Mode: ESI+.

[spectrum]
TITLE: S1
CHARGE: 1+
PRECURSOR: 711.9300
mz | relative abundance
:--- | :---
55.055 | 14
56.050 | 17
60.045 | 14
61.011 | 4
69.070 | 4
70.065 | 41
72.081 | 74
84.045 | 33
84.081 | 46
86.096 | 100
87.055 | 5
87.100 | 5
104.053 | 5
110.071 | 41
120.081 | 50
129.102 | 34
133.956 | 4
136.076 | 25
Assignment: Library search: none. Formula: undetermined. By mass alone: 136.076 C8H10NO+, 129.102 C6H13N2O+, 120.081 C8H10N+, 110.071 C5H8N3+, 87.055 C3H7N2O+, 86.096 C5H12N+, 84.081 C5H10N+, 84.045 C4H6NO+, 72.081 C4H10N+, 70.065 C4H8N+, 60.045 C2H6NO+, 56.050 C3H6N+, 55.055 C4H7+. Often a marker: 136.076 (tyrosine immonium), 120.081 (phenylalanine immonium), 110.071 (histidine immonium); isomers are possible. It comes off at 4.7 min.

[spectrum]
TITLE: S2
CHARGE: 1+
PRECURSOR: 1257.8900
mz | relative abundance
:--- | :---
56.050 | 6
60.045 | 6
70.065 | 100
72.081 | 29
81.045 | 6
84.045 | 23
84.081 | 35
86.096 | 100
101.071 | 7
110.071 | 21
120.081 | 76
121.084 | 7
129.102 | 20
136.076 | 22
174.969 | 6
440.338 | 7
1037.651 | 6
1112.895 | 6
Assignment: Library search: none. Formula: undetermined. By mass alone: 136.076 C8H10NO+, 129.102 C6H13N2O+, 120.081 C8H10N+, 110.071 C5H8N3+, 101.071 C4H9N2O+, 86.096 C5H12N+, 84.081 C5H10N+, 84.045 C4H6NO+, 81.045 C4H5N2+, 72.081 C4H10N+, 70.065 C4H8N+, 60.045 C2H6NO+, 56.050 C3H6N+. Often a marker: 136.076 (tyrosine immonium), 120.081 (phenylalanine immonium), 110.071 (histidine immonium); isomers are possible. It comes off at 4.8 min.

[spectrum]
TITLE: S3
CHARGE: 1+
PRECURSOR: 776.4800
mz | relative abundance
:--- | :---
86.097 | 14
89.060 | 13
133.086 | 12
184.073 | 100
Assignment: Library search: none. Formula: undetermined. By mass alone: 133.086 C6H13O3+, 89.060 C4H9O2+, 86.097 C5H12N+. It comes off at 6.9 min.

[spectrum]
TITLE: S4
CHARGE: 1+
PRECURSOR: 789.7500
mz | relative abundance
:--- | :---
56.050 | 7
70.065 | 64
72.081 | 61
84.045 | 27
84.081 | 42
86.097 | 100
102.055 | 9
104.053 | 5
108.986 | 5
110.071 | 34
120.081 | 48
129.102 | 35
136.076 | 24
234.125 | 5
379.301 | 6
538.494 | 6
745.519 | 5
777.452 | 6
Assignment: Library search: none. Formula: undetermined. By mass alone: 136.076 C8H10NO+, 129.102 C6H13N2O+, 120.081 C8H10N+, 110.071 C5H8N3+, 102.055 C4H8NO2+, 86.097 C5H12N+, 84.081 C5H10N+, 84.045 C4H6NO+, 72.081 C4H10N+, 70.065 C4H8N+, 56.050 C3H6N+. Often a marker: 136.076 (tyrosine immonium), 120.081 (phenylalanine immonium), 110.071 (histidine immonium); isomers are possible. It comes off at 4.8 min.

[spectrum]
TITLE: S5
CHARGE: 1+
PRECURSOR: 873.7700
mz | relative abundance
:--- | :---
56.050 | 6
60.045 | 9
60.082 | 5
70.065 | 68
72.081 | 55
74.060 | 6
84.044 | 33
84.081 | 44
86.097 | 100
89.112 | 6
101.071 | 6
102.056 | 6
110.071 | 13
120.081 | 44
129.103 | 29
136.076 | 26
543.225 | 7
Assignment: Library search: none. Formula: undetermined. By mass alone: 136.076 C8H10NO+, 129.103 C6H13N2O+, 120.081 C8H10N+, 110.071 C5H8N3+, 101.071 C4H9N2O+, 86.097 C5H12N+, 84.081 C5H10N+, 84.044 C4H6NO+, 74.060 C3H8NO+, 72.081 C4H10N+, 70.065 C4H8N+, 60.045 C2H6NO+, 56.050 C3H6N+. Often a marker: 136.076 (tyrosine immonium), 120.081 (phenylalanine immonium), 86.097 (leucine or isoleucine immonium); isomers are possible. It comes off at 5.1 min.

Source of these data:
Organism: Mus musculus
Acquired on: Q Exactive
Preparation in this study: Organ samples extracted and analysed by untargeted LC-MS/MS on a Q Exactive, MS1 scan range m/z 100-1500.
Material: heart
Sex: female
Data set: ABX 3D Mouse Plates 22-28
